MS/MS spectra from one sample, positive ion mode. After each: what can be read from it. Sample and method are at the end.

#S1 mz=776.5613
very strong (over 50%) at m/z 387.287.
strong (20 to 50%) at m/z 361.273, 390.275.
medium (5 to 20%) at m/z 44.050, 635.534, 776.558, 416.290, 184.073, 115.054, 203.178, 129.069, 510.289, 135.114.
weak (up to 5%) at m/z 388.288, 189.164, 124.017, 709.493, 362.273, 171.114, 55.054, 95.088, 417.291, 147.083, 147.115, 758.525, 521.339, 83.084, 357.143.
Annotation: Fragments with one fitting formula: 115.054 C9H7+, 44.050 C2H6N+. No confident formula. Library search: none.

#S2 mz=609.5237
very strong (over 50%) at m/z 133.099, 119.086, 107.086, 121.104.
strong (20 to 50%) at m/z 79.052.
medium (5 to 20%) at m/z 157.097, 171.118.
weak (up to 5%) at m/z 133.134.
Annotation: Fragments with one fitting formula: 157.097 C7H13N2O2+, 119.086 C9H11+, 107.086 C8H11+. No confident formula. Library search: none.

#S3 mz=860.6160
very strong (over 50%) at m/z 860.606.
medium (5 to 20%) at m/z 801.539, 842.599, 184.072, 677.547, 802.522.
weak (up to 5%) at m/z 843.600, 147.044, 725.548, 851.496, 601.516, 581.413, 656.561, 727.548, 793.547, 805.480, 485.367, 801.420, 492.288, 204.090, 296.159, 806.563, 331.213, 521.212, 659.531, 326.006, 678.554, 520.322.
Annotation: Best ion formula, uncertain: C50H87NO8P+.

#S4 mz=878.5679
very strong (over 50%) at m/z 878.565 [C50H82NNaO8P+ (precursor)].
strong (20 to 50%) at m/z 819.491 [C47H73NaO8P+ (loss of C3H9N)], 695.499.
medium (5 to 20%) at m/z 146.980, 86.097 [C5H12N+].
weak (up to 5%) at m/z 820.499 [C47H74NaO8P+•], 696.494, 676.932, 554.710, 819.593, 696.402 [C40H59NO7P+], 840.005, 768.208, 828.550, 328.989, 804.546, 622.480, 830.576, 780.142, 695.443, 805.531, 387.299, 571.475, 818.605, 798.498, 659.240.
Annotation: Best ion formula, uncertain: C50H82NNaO8P+. Likely class: Glycerophospholipids. Confidence 0.80.

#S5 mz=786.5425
very strong (over 50%) at m/z 502.328 [C26H49NO6P+], 478.328 [C24H49NO6P+], 184.073 [C5H15NO4P+].
strong (20 to 50%) at m/z 503.332, 186.076 [C8H12NO4+], 575.498.
medium (5 to 20%) at m/z 479.333, 363.985, 185.073, 221.224, 121.099, 657.909, 558.239, 496.233, 494.225, 659.411, 530.289, 504.330, 123.113, 658.424, 361.973, 371.669.
weak (up to 5%) at m/z 212.104 [C7H19NO4P+], 781.546, 554.238, 657.825, 443.252, 479.134.
Annotation: Best ion formula, uncertain: C46H77NO7P+. Confidence 0.58.

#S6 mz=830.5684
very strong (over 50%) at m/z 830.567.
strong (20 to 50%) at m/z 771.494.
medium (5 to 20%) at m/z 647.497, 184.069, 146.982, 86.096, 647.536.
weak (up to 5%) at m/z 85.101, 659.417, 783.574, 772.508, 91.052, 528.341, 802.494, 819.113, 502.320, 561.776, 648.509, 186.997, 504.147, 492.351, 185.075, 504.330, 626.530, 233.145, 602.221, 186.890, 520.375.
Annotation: Tentatively the lipid PC 40:8 (C48H80NO8P, [M+H]+).

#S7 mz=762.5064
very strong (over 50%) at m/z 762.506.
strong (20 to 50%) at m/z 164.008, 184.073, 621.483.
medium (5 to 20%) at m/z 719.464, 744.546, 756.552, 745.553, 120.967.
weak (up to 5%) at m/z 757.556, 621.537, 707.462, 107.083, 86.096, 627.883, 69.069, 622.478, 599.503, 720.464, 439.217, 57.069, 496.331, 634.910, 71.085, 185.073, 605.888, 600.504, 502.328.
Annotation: Best ion formula, uncertain: C43H73NO8P+.

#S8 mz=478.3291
very strong (over 50%) at m/z 478.328 [C24H49NO6P+ (precursor)].
strong (20 to 50%) at m/z 86.096 [C5H12N+].
medium (5 to 20%) at m/z 419.252.
weak (up to 5%) at m/z 163.013, 166.061 [C9H10O3+•], 420.252, 159.859, 181.028, 55.055 [C4H7+], 337.264, 283.262, 368.377, 419.212, 71.088.
Annotation: Tentatively the lipid LPC O-16:2 (C24H48NO6P, [M+H]+). The call may need more than this one scan. Confidence 0.61.

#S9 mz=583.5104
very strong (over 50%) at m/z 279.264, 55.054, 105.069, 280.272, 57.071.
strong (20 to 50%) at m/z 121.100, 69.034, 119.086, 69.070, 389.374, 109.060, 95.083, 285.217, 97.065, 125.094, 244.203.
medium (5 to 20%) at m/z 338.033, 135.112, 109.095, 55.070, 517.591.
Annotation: Fragments with one fitting formula: 97.065 C6H9O+, 69.070 C5H9+, 69.034 C4H5O+, 55.054 C4H7+. No confident formula. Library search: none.

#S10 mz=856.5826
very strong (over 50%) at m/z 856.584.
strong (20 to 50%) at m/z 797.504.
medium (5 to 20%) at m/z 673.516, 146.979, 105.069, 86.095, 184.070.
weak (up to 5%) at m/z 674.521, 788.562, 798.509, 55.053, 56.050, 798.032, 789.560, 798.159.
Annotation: Best ion formula, uncertain: C48H84NNaO8P+.

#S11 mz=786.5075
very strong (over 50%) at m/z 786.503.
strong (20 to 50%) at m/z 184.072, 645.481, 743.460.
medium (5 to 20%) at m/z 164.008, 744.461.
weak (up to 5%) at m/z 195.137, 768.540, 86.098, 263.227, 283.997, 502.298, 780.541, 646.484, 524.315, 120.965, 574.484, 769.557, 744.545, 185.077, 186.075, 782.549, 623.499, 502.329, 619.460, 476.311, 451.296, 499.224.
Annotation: Best ion formula, uncertain: C45H73NO8P+.

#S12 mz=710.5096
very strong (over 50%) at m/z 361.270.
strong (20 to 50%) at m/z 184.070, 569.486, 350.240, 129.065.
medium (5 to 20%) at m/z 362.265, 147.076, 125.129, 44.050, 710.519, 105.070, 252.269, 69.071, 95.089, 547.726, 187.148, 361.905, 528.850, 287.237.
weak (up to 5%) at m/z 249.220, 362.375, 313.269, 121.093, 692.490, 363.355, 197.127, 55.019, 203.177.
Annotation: Fragments with one fitting formula: 147.076 C5H11N2O3+, 105.070 C8H9+, 44.050 C2H6N+. No confident formula. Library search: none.

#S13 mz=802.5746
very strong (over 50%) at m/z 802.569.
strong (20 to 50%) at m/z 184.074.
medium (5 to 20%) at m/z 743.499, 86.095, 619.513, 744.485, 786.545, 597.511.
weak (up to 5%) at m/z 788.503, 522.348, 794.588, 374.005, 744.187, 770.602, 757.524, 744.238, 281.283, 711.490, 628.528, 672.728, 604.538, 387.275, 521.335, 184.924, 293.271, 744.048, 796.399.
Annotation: Best ion formula, uncertain: C47H81NO7P+.

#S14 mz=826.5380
very strong (over 50%) at m/z 826.536 [C46H78NNaO8P+ (precursor)].
medium (5 to 20%) at m/z 767.455, 643.469, 86.097 [C5H12N+], 184.069, 768.468 [C43H70NaO8P+•].
weak (up to 5%) at m/z 107.086 [C8H11+], 81.069 [C6H9+], 794.566, 802.841, 321.320, 779.542, 805.493, 645.924, 817.480, 609.482, 456.184, 513.234, 802.535, 643.594, 729.531, 808.497, 599.496, 685.422, 643.335.
Annotation: Best ion formula, uncertain: C46H78NNaO8P+. Confidence 0.75.

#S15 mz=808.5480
very strong (over 50%) at m/z 184.072 [C9H12O4+•].
medium (5 to 20%) at m/z 478.327 [C24H49NO6P+], 524.309, 525.310, 185.076, 59.074, 186.073, 621.432, 537.347, 86.097 [C5H12N+], 479.333, 597.494.
weak (up to 5%) at m/z 60.082, 470.706, 163.015, 410.193, 749.505, 494.229, 598.484, 526.324, 624.507, 143.085, 222.089, 492.210, 55.019, 666.429, 525.349, 778.531.
Annotation: Ion C45H79NO9P+, likely [M+H]+ of C45H78NO9P; structure open. Likely class: Glycerophospholipids. Confidence 0.78.

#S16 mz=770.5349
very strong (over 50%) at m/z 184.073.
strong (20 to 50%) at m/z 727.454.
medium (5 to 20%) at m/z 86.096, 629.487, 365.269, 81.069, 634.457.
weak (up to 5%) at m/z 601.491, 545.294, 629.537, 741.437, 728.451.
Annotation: Fragments with one fitting formula: 86.096 C5H12N+, 81.069 C6H9+. No confident formula. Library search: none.

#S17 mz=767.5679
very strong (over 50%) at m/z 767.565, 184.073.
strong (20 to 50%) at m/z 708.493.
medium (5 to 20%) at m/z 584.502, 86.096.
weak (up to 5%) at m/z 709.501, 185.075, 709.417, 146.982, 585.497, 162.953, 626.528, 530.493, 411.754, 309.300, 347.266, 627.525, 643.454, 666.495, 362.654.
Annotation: Mass differences fit C3H9N to 708.493. Fragments with one fitting formula: 86.096 C5H12N+. No confident formula. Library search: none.

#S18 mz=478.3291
very strong (over 50%) at m/z 478.328 [C24H49NO6P+ (precursor)].
strong (20 to 50%) at m/z 86.097 [C5H12N+].
medium (5 to 20%) at m/z 419.257, 163.015 [C5H8O4P+].
weak (up to 5%) at m/z 151.019, 85.101 [C6H13+], 337.272, 419.152, 420.243, 295.254.
Annotation: Ion formula C24H49NO6P+; adduct and structure open. Likely class: Glycerophospholipids. Confidence 0.98.

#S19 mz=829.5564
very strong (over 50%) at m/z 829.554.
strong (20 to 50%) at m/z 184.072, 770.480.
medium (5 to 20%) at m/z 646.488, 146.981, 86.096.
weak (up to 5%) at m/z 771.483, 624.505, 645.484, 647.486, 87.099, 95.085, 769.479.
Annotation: Mass differences fit C3H9N to 770.480. Fragments with one fitting formula: 86.096 C5H12N+. No confident formula. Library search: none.

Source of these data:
Organism or sample type: Homo sapiens
MS platform: 6545 Q-TOF LC/MS
Title: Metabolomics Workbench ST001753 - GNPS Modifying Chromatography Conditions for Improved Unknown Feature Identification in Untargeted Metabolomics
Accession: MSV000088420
